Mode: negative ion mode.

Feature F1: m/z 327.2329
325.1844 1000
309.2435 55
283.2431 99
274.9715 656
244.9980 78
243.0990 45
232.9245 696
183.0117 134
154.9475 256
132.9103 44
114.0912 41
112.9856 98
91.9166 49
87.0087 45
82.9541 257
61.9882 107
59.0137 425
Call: Ion formula probably C22H31O2-. Some main peaks are unassigned, so the spectrum may be mixed. Retention time: 2.2 min. Energy setting: 30.

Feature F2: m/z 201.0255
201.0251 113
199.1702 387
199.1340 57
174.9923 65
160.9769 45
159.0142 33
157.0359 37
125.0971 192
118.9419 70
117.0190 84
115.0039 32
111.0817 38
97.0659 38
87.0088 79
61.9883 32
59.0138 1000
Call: Unknown. Retention time: 2.2 min. Energy setting: 30.

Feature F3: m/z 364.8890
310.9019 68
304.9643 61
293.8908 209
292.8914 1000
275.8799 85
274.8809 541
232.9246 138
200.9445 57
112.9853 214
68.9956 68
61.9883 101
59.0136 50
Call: Likely inorganic or metal-containing ion. Confidence 0.80. Retention time: 2.3 min. Energy setting: 30.

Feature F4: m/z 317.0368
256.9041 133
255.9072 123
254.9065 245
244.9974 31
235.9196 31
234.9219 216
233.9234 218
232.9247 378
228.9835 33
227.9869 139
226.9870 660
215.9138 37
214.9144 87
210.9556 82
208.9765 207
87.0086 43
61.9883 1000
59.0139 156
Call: Likely inorganic or metal-containing ion. Confidence 0.80. Retention time: 2.3 min. Energy setting: 30.

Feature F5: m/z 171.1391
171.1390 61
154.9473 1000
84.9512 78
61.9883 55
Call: C10H19O2-; most likely C10H20O2 as [M-H]-. No structure assigned. Some main peaks are unassigned, so the spectrum may be mixed. Retention time: 2.3 min. Energy setting: 30.

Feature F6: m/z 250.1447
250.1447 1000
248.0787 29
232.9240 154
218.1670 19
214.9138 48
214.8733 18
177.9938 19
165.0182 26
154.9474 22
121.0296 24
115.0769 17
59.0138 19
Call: Fragments with one fitting formula: 115.0769 C6H11O2-, 59.0138 C2H3O2-. Retention time: 2.3 min. Energy setting: 30.

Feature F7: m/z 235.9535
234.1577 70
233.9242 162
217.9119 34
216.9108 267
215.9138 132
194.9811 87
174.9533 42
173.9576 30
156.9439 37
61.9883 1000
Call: Likely inorganic or metal-containing ion. Confidence 0.80. Retention time: 2.4 min. Energy setting: 30.

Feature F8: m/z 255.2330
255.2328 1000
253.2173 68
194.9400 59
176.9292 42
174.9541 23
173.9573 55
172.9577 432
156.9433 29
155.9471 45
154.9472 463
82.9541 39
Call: Composition C16H31O2-; not identified further. Retention time: 2.4 min. Energy setting: 30.

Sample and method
Organism or sample type: Homo sapiens
Acquired on: Thermo Q Exactive Orbitrap
Study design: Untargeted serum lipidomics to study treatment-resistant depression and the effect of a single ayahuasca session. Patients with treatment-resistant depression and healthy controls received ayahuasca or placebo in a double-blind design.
Clinical group: healthy control
Treatment: placebo
Material: blood serum
Sample: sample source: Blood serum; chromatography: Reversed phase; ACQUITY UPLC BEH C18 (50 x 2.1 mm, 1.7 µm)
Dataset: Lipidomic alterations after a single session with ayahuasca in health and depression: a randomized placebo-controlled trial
